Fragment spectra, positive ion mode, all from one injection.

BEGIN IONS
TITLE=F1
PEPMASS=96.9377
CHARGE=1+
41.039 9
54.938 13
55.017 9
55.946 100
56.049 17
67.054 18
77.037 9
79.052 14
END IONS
Reads as inorganic or metal-containing ion.

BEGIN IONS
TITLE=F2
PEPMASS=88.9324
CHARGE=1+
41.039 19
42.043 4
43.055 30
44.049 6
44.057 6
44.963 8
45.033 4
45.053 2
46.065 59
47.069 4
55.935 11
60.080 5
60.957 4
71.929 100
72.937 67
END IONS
Probably not a sample metabolite as such: iron adduct ion, FeHO2+.

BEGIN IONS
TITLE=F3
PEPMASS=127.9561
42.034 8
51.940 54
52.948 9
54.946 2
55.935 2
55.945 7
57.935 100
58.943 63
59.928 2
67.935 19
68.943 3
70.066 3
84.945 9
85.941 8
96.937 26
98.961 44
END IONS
Reads as inorganic or metal-containing ion.

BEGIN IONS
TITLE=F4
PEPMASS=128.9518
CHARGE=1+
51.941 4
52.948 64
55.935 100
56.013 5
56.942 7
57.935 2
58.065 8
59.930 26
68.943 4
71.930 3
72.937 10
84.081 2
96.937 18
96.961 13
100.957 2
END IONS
Reads as inorganic or metal-containing ion.

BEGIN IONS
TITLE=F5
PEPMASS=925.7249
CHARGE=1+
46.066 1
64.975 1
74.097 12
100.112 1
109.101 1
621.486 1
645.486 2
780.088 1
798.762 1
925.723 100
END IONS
The ion is C59H98NaO6+. This ion alone may not settle the call.

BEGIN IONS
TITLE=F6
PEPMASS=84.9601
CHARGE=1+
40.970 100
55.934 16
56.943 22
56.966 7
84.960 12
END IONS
Reads as inorganic or metal-containing ion.

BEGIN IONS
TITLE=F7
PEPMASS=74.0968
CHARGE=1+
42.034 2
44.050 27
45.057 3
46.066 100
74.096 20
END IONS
The ion is C4H12N+. Possibly formed in the source.
Assigned peaks: 74.096 C4H12N+ precursor; 46.066 C2H8N+ loss of C2H4; 44.050 C2H6N+ loss of C2H6

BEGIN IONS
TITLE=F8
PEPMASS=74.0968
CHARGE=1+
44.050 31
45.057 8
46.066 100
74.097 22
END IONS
The ion is C4H12N+. Possibly formed in the source.
Assigned peaks: 74.097 C4H12N+ precursor; 46.066 C2H8N+ loss of C2H4; 44.050 C2H6N+ loss of C2H6

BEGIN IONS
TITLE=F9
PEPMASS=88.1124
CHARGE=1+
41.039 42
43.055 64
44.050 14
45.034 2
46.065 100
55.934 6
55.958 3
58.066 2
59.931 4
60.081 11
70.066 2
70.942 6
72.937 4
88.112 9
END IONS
C5H14N+; most likely C5H13N as [M+H]+. No structure assigned. Likely class: Organonitrogen compounds.
Ranked candidates for C5H13N [M+H]+: N-ethylpropan-1-amine, CCCNCC, p=0.16; N,N-dimethylpropan-1-amine, CCCN(C)C, p=0.08; N-ethylpropan-2-amine, CCNC(C)C, p=0.04; methanidyl-methyl-propan-2-ylazanium, [CH2-][NH+](C)C(C)C, p=0.03; not listed, p=0.69
Assigned peaks: 88.112 C5H14N+ precursor; 60.081 C3H10N+ loss of C2H4; 46.065 C2H8N+ loss of C3H6; 44.050 C2H6N+ loss of C3H8; 43.055 C3H7+ loss of C2H7N; 41.039 C3H5+ loss of C2H9N

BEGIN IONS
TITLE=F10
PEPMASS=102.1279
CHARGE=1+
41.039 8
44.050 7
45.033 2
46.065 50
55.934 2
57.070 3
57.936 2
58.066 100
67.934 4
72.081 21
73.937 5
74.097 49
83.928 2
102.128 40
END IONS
[M+H]+ of C6H15N, probably Triethylamine, CCN(CC)CC. Likely class: Organonitrogen compounds.
Ranked candidates for C6H15N [M+H]+: Triethylamine, CCN(CC)CC, p=0.80; not listed, p=0.20
Assigned peaks: 102.128 C6H16N+ precursor; 74.097 C4H12N+ loss of C2H4; 72.081 C4H10N+ loss of C2H6; 58.066 C3H8N+ loss of C3H8; 46.065 C2H8N+ loss of C4H8; 44.050 C2H6N+ loss of C4H10; 41.039 C3H5+ loss of C3H11N

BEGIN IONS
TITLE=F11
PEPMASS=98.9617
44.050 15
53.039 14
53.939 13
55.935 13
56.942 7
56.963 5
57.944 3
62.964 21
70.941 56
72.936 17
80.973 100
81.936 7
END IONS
Reads as inorganic or metal-containing ion.

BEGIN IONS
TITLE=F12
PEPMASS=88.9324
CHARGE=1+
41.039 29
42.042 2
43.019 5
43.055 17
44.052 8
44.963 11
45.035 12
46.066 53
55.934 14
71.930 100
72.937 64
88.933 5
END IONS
Probably not a sample metabolite as such: iron adduct ion, FeHO2+.

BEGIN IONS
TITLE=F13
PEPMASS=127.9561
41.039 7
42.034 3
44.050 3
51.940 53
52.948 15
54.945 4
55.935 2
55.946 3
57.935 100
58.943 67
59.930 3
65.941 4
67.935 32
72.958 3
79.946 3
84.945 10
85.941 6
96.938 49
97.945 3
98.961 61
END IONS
Reads as inorganic or metal-containing ion.

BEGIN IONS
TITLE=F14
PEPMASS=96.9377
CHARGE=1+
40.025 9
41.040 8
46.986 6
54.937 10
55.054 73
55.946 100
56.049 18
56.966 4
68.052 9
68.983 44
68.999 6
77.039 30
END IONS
Reads as inorganic or metal-containing ion. A better scan would help confirm this.

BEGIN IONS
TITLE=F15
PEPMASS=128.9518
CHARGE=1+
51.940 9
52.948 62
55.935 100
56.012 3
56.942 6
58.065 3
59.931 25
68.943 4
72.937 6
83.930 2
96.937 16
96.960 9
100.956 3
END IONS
Reads as inorganic or metal-containing ion.

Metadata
Sample origin: Homo sapiens
Mass spectrometer: 6545 Q-TOF LC/MS
Sample metadata: dose: 20 uL injection
Title: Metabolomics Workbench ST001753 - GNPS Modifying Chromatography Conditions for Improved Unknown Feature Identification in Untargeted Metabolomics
Tags: GNPS
Accession: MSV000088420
